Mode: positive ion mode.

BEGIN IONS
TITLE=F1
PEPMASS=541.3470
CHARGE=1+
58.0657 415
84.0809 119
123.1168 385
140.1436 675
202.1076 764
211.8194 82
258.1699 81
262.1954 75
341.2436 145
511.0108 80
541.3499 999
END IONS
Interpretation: Fragment formulas: 202.1076 C9H16NO4+, 140.1436 C9H18N+, 123.1168 C9H15+, 58.0657 C3H8N+. C28H49N2O8+; most likely C28H48N2O8 as [M+H]+. No structure assigned. (p = 0.89). Eluted at 2.0 min.
Chance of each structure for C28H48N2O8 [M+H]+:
  CC1(C)CC(OC(=O)CCC(=O)OCCOC(=O)CCC(=O)OC2CC(C)(C)NC(C)(C)C2)CC(C)(C)N1 (in silico): 0.16
  none of these: 0.84

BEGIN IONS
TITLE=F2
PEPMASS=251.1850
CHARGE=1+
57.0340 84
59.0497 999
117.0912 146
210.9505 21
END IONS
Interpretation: [M+H]+ of C12H26O5; best candidate, uncertain: Tetrapropylene glycol, CC(O)COC(C)COC(C)COC(C)CO. (p = 0.53). Eluted at 2.4 min.
Chance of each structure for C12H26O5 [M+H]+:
  Tetrapropylene glycol, CC(O)COC(C)COC(C)COC(C)CO: 0.53
  CC(O)COCC(C)OC(C)COCC(C)O: 0.07
  1-[2-[2-(2-hydroxypropoxy)propoxy]propoxy]propan-2-ol, CC(O)COCC(C)OCC(C)OCC(C)O: 0.06
  3-[3-[3-(3-hydroxypropoxy)propoxy]propoxy]propan-1-ol, OCCCOCCCOCCCOCCCO: 0.04
  none of these: 0.30

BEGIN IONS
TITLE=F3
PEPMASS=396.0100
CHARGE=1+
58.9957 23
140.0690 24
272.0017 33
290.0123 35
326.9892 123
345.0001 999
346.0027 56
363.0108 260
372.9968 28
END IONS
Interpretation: Ranked ion formulas (unconfirmed): C15H8F2N3O6S+ 0.09. Eluted at 2.2 min.

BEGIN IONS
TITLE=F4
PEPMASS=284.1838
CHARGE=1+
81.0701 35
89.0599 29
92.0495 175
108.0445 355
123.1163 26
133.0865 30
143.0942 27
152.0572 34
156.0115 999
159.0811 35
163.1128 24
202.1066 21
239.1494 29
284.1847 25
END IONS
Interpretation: Best ion formula, uncertain: C15H26NO4+. This scan alone may not settle the call. Some main peaks are unassigned, so the spectrum may be mixed. Eluted at 2.4 min.

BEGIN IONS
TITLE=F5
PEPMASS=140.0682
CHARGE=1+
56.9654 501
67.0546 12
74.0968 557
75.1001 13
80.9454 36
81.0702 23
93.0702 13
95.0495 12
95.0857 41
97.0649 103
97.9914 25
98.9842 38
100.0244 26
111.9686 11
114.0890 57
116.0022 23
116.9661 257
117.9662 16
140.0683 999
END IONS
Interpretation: Unknown. Eluted at 2.0 min.

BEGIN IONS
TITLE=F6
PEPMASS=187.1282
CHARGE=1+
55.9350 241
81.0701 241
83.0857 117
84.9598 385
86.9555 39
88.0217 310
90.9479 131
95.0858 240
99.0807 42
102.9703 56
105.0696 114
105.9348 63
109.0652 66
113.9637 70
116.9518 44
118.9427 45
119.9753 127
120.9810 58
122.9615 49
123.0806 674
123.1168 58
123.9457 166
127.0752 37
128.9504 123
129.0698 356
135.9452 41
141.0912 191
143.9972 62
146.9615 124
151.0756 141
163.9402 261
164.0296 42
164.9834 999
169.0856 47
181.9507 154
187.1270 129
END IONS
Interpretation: By mass alone: 95.0858 C7H11+, 83.0857 C6H11+, 81.0701 C6H9+. Eluted at 2.3 min.

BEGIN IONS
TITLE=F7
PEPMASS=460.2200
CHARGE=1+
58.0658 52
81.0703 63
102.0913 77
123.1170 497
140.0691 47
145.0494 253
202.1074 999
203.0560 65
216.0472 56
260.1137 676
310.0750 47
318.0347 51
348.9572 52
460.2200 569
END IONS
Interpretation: Fragment formulas: 260.1137 C11H18NO6+, 202.1074 C9H16NO4+, 123.1170 C9H15+. Best ion formula, uncertain: C21H34NO10+. (p = 0.58). Eluted at 2.0 min.
Chance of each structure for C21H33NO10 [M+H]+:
  CC1(C)CC(OC(=O)CCC(=O)O)CC(C)(C)N1CCOC(=O)CCC(=O)OCC(=O)O (in silico): 0.11
  none of these: 0.89

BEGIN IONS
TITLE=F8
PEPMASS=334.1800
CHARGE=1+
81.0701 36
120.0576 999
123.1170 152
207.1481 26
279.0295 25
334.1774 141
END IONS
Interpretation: Fragments: 123.1170 C9H15+, 120.0576 C5H11ClN+. C16H29ClNO4+; most likely C16H28ClNO4 as [M+H]+. No structure assigned. (p = 0.76). Eluted at 2.3 min.
Chance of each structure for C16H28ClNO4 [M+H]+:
  CC1(C)CC(OC(=O)CCCC(=O)O)CC(C)(C)N1CCCl (in silico): 0.14
  none of these: 0.86

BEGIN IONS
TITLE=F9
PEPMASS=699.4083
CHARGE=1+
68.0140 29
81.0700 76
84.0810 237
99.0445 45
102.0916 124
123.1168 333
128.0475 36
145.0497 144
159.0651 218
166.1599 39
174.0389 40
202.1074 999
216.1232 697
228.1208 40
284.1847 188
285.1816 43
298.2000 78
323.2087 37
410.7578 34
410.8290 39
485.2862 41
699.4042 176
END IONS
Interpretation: By mass alone: 123.1168 C9H15+, 84.0810 C5H10N+, 81.0700 C6H9+. Commonly read as 84.0810 (lysine or pipecolate immonium), though other structures fit. Eluted at 2.4 min.

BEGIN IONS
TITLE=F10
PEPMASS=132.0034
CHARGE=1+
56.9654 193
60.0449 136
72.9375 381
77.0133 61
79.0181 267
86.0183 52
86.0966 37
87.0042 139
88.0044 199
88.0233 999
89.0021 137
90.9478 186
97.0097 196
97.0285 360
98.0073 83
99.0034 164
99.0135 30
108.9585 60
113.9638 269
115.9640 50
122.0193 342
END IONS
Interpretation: No confident match or formula. Eluted at 2.0 min.

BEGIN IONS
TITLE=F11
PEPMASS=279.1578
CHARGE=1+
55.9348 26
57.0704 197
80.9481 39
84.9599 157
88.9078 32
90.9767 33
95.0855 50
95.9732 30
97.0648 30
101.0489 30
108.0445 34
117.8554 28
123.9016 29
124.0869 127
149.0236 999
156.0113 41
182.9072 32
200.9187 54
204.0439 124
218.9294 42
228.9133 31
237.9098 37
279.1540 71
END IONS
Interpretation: Tentatively Dibutyl phthalate, CCCCOC(=O)c1ccccc1C(=O)OCCCC or a related isomer (C16H22O4, [M+H]+). This scan alone may not settle the call. (p = 0.59). Eluted at 2.0 min.
Chance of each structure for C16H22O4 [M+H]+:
  Dibutyl phthalate, CCCCOC(=O)c1ccccc1C(=O)OCCCC: 0.59
  Diisobutyl phthalate, CC(C)COC(=O)c1ccccc1C(=O)OCC(C)C: 0.06
  none of these: 0.35

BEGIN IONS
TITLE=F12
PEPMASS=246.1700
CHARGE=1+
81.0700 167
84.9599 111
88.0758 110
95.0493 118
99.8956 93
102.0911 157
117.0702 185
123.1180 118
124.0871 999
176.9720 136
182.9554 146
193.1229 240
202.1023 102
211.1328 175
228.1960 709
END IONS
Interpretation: Mass differences fit H2O + NH3 to 211.1328. Best ion formula, uncertain: C12H24NO4+. Eluted at 2.4 min.

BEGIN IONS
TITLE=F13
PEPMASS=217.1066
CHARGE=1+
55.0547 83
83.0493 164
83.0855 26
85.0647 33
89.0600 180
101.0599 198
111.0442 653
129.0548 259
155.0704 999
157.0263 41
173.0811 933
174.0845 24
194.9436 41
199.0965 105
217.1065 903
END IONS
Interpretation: Mass differences fit H2O to 199.0965. [M+H]+ of C10H16O5; best candidate, uncertain: Lactone G (AA-DEG), O=C1CCCCC(=O)OCCOCCO1. (p = 0.62). Eluted at 2.4 min.
Chance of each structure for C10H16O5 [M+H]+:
  Lactone G (AA-DEG), O=C1CCCCC(=O)OCCOCCO1: 0.62
  none of these: 0.38

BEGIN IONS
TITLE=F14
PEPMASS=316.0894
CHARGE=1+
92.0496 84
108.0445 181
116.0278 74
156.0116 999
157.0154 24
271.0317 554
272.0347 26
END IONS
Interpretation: Mass differences fit C2H7N to 271.0317. Best ion formula, uncertain: C13H15N3NaO5+. Another ion of the same compound would help confirm this. Some main peaks are unassigned, so the spectrum may be mixed. Eluted at 2.1 min.

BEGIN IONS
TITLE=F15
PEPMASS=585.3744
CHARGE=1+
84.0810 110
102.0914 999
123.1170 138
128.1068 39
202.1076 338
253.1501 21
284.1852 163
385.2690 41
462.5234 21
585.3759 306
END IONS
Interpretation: Peaks explained: 284.1852 C15H26NO4+, 202.1076 C9H16NO4+, 102.0914 C5H12NO+. Best ion formula, uncertain: C30H53N2O9+. (p = 0.69). Eluted at 1.9 min.
Chance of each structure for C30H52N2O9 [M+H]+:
  CC1(C)CC(OC(=O)CCC(=O)OC2CC(C)(C)N(CCOC(=O)CCC(=O)O)C(C)(C)C2)CC(C)(C)N1CCO (in silico): 0.10
  none of these: 0.90

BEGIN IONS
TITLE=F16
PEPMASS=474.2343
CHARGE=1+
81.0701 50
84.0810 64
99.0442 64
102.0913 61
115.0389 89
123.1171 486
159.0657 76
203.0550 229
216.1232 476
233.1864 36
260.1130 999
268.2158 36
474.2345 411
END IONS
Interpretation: Best ion formula, uncertain: C22H36NO10+. (p = 0.70). Eluted at 2.4 min.

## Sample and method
Mass spectrometer: Q Exactive
Sample: method: C18 positive ESI, Q Exactive; run type: blank
Project: Amerindians UrbanizationGradient
